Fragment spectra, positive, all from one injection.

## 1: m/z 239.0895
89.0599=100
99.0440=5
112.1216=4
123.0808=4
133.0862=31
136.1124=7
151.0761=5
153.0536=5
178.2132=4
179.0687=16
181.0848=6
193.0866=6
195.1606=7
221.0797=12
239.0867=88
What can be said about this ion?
Precursor loses H2O to 221.0797, C2H4O2 to 179.0687. Fragments with one fitting formula: 133.0862 C6H13O3+, 99.0440 C5H7O2+, 89.0599 C4H9O2+. Formula: undetermined. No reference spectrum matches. Eluted at 61 s.

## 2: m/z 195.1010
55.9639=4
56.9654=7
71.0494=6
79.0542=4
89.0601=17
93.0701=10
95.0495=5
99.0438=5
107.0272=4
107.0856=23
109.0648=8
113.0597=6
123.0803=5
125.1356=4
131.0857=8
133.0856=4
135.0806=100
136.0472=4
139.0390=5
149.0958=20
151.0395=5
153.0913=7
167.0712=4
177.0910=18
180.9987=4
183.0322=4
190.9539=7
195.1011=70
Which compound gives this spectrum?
Ion formula probably C11H15O3+. A better scan would help confirm this. Eluted at 84 s.
Fragment ions: 71.0494 = C4H7O+; 93.0701 = C7H9+; 95.0495 = C6H7O+; 99.0438 = C5H7O2+ loss of C6H8O; 107.0856 = C8H11+ loss of C3H4O3; 109.0648 = C7H9O+ loss of C4H6O2; 113.0597 = C6H9O2+ loss of C5H6O; 123.0803 = C8H11O+ loss of C3H4O2; 131.0857 = C10H11+ loss of CH2O2 + H2O; 135.0806 = C9H11O+ loss of C2H4O2; 139.0390 = C7H7O3+ loss of C4H8; 149.0958 = C10H13O+ loss of CH2O2; 151.0395 = C8H7O3+ loss of C3H8; 153.0913 = C9H13O2+ loss of C2H2O; 167.0712 = C9H11O3+ loss of C2H4; 177.0910 = C11H13O2+ loss of H2O; 195.1011 = C11H15O3+ (precursor)

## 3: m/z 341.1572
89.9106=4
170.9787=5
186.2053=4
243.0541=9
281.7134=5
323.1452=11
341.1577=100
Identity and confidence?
Ion formula probably C15H26NaO7+. A better scan would help confirm this. Eluted at 65 s.

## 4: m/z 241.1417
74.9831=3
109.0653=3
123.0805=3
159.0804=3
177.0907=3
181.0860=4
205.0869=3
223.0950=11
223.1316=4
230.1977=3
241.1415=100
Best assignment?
Precursor loses H2O to 223.1316. Fragments with one fitting formula: 123.0805 C8H11O+. Formula: undetermined. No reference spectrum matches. Eluted at 73 s.

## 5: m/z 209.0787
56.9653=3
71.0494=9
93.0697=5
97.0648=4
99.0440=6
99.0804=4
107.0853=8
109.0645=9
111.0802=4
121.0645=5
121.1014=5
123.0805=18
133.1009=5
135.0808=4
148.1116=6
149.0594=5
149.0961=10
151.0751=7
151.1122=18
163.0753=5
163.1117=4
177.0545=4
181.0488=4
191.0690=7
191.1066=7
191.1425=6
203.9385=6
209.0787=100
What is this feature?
Ion formula probably C9H14NaO4+. A better scan would help confirm this. Eluted at 56 s.
Fragment ions: 71.0494 = C4H7O+; 93.0697 = C7H9+; 97.0648 = C6H9O+; 99.0440 = C5H7O2+; 99.0804 = C6H11O+; 107.0853 = C8H11+; 109.0645 = C7H9O+; 111.0802 = C7H11O+ loss of C2H3NaO3; 121.0645 = C8H9O+ loss of CH5NaO3; 123.0805 = C8H11O+ loss of CH3NaO3; 135.0808 = C9H11O+ loss of H3NaO3; 149.0594 = C9H9O2+ loss of H5NaO2; 151.0751 = C9H11O2+ loss of H3NaO2; 191.0690 = C9H12NaO3+ loss of H2O; 209.0787 = C9H14NaO4+ (precursor)

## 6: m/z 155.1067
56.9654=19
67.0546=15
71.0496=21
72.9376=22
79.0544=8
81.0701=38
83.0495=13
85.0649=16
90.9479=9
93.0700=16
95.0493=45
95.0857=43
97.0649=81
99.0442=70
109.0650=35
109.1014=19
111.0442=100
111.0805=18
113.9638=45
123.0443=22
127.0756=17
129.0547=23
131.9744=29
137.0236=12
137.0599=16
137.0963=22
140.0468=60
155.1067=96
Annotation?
Likely formula C9H14O2 ([M+H]+, ion C9H15O2+). Eluted at 62 s.
Fragment ions: 67.0546 = C5H7+ loss of C4H8O2; 71.0496 = C4H7O+ loss of C5H8O; 79.0544 = C6H7+ loss of C3H8O2; 81.0701 = C6H9+ loss of C3H6O2; 83.0495 = C5H7O+ loss of C4H8O; 85.0649 = C5H9O+ loss of C4H6O; 93.0700 = C7H9+ loss of C2H6O2; 95.0493 = C6H7O+ loss of C3H8O; 95.0857 = C7H11+ loss of C2H4O2; 97.0649 = C6H9O+ loss of C3H6O; 99.0442 = C5H7O2+ loss of C4H8; 109.0650 = C7H9O+ loss of C2H6O; 109.1014 = C8H13+ loss of CH2O2; 111.0442 = C6H7O2+ loss of C3H8; 111.0805 = C7H11O+ loss of C2H4O; 127.0756 = C7H11O2+ loss of C2H4; 137.0963 = C9H13O+ loss of H2O; 155.1067 = C9H15O2+ (precursor)

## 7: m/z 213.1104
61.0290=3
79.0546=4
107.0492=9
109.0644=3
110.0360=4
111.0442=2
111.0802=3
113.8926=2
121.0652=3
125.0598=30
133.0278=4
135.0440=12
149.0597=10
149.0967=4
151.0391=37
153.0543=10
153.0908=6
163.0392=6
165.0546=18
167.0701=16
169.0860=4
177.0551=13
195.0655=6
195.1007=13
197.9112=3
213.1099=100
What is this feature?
Ion formula probably C9H18NaO4+. The call may need more than this one scan. Eluted at 56 s.

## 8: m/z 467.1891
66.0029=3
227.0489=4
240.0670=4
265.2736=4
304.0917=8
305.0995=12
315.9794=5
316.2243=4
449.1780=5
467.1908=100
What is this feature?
Ion formula probably C21H32NaO10+. Eluted at 78 s.
Fragment ions: 304.0917 = C14H17NaO6+•; 305.0995 = C14H18NaO6+; 449.1780 = C21H30NaO9+ loss of H2O; 467.1908 = C21H32NaO10+ (precursor)

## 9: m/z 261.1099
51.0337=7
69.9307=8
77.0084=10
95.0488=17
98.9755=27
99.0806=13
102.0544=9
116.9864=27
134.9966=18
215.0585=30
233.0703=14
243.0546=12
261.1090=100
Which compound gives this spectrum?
Fragments with one fitting formula: 99.0806 C6H11O+, 95.0488 C6H7O+. Formula: undetermined. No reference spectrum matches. Eluted at 65 s.

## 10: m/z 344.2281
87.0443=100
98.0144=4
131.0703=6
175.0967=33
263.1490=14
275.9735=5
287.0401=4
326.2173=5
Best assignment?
[M+NH4]+ of C14H30O8; best candidate, uncertain: heptaethylene glycol, OCCOCCOCCOCCOCCOCCOCCO. Eluted at 63 s.
Chance of each structure for C14H30O8 [M+NH4]+: heptaethylene glycol, OCCOCCOCCOCCOCCOCCOCCO, p=66%; not listed, p=34%
Fragment ions: 87.0443 = C4H7O2+; 131.0703 = C6H11O3+; 175.0967 = C8H15O4+; 263.1490 = C12H23O6+ loss of C2H11NO2; 326.2173 = C14H32NO7+ loss of H2O

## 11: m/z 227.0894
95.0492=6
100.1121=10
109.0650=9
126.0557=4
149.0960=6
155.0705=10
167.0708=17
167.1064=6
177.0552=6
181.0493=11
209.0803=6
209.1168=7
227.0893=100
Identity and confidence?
Ion formula probably C9H16NaO5+. A better scan would help confirm this. Eluted at 71 s.

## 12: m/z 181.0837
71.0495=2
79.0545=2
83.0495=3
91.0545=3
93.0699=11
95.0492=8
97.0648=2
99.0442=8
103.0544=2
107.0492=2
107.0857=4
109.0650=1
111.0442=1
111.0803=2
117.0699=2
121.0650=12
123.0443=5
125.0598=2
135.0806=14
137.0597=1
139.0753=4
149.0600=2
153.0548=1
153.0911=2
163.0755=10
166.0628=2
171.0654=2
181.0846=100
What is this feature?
Ion formula probably C8H14NaO3+. The call may need more than this one scan. Eluted at 62 s.
Fragment ions: 71.0495 = C4H7O+; 79.0545 = C6H7+; 83.0495 = C5H7O+ loss of C3H7NaO2; 91.0545 = C7H7+ loss of CH7NaO3; 93.0699 = C7H9+ loss of CH5NaO3; 95.0492 = C6H7O+ loss of C2H7NaO2; 97.0648 = C6H9O+ loss of C2H5NaO2; 99.0442 = C5H7O2+ loss of C3H7NaO; 103.0544 = C8H7+ loss of H7NaO3; 107.0492 = C7H7O+ loss of CH7NaO2; 107.0857 = C8H11+ loss of H3NaO3; 109.0650 = C7H9O+ loss of CH5NaO2; 111.0442 = C6H7O2+ loss of C2H7NaO; 111.0803 = C7H11O+ loss of CH3NaO2; 121.0650 = C8H9O+ loss of H5NaO2; 125.0598 = C7H9O2+ loss of CH5NaO; 139.0753 = C8H11O2+ loss of H3NaO; 181.0846 = C8H14NaO3+ (precursor)

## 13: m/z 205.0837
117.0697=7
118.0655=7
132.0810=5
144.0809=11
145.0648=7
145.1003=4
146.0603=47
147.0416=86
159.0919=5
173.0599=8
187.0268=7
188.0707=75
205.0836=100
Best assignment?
Ion formula probably C10H14NaO3+. A better scan would help confirm this. Eluted at 57 s.

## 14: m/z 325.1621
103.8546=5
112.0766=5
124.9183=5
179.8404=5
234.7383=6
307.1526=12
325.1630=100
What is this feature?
Ion formula probably C15H26NaO6+. A better scan would help confirm this. Eluted at 68 s.

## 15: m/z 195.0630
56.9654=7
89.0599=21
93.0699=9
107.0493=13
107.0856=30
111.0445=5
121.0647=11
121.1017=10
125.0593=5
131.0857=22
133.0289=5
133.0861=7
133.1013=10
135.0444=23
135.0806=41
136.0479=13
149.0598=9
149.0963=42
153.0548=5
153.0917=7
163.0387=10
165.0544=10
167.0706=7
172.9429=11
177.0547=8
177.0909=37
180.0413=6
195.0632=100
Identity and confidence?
Ion formula probably C8H12NaO4+. Eluted at 55 s.

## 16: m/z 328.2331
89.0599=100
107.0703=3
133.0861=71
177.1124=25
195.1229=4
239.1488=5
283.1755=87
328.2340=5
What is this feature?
[M+NH4]+ of C14H30O7; best candidate, uncertain: CCOCCOCCOCCOCCOCCOCCO. Likely class: Organooxygen compounds. Eluted at 84 s.
Chance of each structure for C14H30O7 [M+NH4]+: CCOCCOCCOCCOCCOCCOCCO, p=63%; not listed, p=37%
Fragment ions: 89.0599 = C4H9O2+; 133.0861 = C6H13O3+; 177.1124 = C8H17O4+; 195.1229 = C8H19O5+; 239.1488 = C10H23O6+ loss of C4H11NO; 283.1755 = C12H27O7+ loss of C2H7N; 328.2340 = C14H34NO7+ (precursor)

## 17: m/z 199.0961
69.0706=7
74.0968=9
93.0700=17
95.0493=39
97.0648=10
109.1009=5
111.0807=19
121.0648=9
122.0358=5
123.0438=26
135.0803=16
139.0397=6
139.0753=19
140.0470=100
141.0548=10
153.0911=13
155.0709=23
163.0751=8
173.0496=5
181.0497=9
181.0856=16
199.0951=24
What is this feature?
Ion formula probably C10H15O4+. A better scan would help confirm this. Eluted at 86 s.
Fragment ions: 69.0706 = C5H9+; 93.0700 = C7H9+; 95.0493 = C6H7O+; 97.0648 = C6H9O+; 109.1009 = C8H13+ loss of C2H2O4; 111.0807 = C7H11O+ loss of C3H4O3; 121.0648 = C8H9O+ loss of C2H6O3; 123.0438 = C7H7O2+ loss of C3H8O2; 135.0803 = C9H11O+ loss of CH2O2 + H2O; 139.0397 = C7H7O3+ loss of C3H8O; 139.0753 = C8H11O2+ loss of C2H4O2; 140.0470 = C7H8O3+•; 141.0548 = C7H9O3+ loss of C3H6O; 153.0911 = C9H13O2+ loss of CH2O2; 155.0709 = C8H11O3+ loss of C2H4O; 163.0751 = C10H11O2+ loss of 2 H2O; 181.0856 = C10H13O3+ loss of H2O; 199.0951 = C10H15O4+ (precursor)

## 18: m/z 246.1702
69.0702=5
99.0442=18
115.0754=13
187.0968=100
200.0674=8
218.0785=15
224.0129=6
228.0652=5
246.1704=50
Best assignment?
Likely formula C12H24NO4 ([M]+, ion C12H24NO4+). Likely class: Organonitrogen compounds. Eluted at 52 s.
Fragment ions: 69.0702 = C5H9+; 99.0442 = C5H7O2+; 115.0754 = C6H11O2+; 187.0968 = C9H15O4+ loss of C3H9N; 246.1704 = C12H24NO4+ (precursor)

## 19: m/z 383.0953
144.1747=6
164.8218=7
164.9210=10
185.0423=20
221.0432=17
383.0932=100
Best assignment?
Likely formula C15H20O10 ([M+Na]+, ion C15H20NaO10+). Eluted at 55 s.
Chance of each structure for C15H20O10 [M+Na]+: COc1cc(C(=O)OC2C(O)C(O)C(O)C(O)C2O)cc(OC)c1O, p=14%; Benzoic acid + 1O, 2MeO, O-Hex, COc1cc(C(=O)OC2OC(CO)C(O)C(O)C2O)cc(OC)c1O, p=8%; Glucosyringic acid, COc1cc(C(=O)O)cc(OC)c1OC1OC(CO)C(O)C(O)C1O, p=7%; COc1cc(C(=O)O)cc(CO)c1OC1OC(CO)C(O)C(O)C1O, p=6%; COc1cc(C(=O)OC2OC(CO)C(O)C(O)C2O)cc(O)c1OC, p=6%; not listed, p=59%
Fragment ions: 185.0423 = C6H10NaO5+; 221.0432 = C9H10NaO5+; 383.0932 = C15H20NaO10+ (precursor)

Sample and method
Species: Homo sapiens
Acquired on: Q Exactive
Study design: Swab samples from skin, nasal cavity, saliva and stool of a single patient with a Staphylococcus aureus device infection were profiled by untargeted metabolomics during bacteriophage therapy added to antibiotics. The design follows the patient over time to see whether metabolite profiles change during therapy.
Material: skin swab
Clinical group: Staphylococcus aureus device infection
Treatment: bacteriophage therapy with antibiotics
Extract: ethanol-water (1:1)
Time: day 20
Method: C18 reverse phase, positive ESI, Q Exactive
Title: Bacteriophage
Repository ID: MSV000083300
